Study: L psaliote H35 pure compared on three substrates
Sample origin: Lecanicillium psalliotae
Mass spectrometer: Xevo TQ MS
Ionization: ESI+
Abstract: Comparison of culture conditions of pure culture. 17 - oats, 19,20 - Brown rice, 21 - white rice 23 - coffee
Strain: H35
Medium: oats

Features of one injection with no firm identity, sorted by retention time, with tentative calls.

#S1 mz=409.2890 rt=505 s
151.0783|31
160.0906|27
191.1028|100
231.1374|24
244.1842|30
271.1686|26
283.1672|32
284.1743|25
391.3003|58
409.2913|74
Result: Not annotated.

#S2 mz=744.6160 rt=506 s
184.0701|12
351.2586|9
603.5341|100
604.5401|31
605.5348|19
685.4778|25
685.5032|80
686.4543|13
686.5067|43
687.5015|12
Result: Tentative composition C46H82NO6+. Some main peaks are unassigned, so the spectrum may be mixed.

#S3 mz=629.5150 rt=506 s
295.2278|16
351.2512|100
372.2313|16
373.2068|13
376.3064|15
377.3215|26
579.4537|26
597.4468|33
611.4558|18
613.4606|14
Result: Not annotated.

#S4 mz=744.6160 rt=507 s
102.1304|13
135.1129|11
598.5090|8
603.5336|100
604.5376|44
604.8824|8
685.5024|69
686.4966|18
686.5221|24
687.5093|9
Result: Tentative composition C46H82NO6+.

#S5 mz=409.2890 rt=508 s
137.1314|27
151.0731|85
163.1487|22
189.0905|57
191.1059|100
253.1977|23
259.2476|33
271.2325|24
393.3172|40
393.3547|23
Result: By mass alone: 163.1487 C12H19+.

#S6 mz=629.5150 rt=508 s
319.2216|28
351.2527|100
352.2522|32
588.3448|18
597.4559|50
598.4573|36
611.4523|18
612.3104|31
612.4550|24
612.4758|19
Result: Tentative composition C40H69O5+.

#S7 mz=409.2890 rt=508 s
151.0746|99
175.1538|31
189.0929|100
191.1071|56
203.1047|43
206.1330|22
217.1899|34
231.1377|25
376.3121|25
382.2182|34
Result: Not annotated.

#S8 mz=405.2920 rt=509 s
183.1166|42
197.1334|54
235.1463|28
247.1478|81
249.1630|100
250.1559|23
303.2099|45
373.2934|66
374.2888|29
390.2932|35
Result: Not annotated.

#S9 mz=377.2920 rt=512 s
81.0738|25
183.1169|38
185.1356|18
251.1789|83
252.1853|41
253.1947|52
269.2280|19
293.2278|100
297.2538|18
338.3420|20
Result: Unassigned.

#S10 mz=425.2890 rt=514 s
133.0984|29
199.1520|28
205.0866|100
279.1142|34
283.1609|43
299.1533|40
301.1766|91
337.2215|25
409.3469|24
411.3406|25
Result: No confident match or formula.

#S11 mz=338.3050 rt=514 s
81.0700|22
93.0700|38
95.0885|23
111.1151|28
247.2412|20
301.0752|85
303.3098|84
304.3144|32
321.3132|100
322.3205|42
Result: Precursor loses C3H9NO2 to 247.2412. By mass alone: 93.0700 C7H9+, 81.0700 C6H9+.

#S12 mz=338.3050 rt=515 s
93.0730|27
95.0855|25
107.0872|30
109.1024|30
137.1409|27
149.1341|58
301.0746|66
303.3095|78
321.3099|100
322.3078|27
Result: Tentative composition C21H40NO2+.

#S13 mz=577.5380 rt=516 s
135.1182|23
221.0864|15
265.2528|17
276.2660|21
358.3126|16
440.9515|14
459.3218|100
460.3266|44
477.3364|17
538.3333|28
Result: No annotation.

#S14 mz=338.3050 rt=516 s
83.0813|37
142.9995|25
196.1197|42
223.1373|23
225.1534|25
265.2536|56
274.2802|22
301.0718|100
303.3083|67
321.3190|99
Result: Not annotated.

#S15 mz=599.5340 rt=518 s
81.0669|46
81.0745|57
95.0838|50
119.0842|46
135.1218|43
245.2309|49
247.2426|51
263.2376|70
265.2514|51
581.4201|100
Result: No annotation.
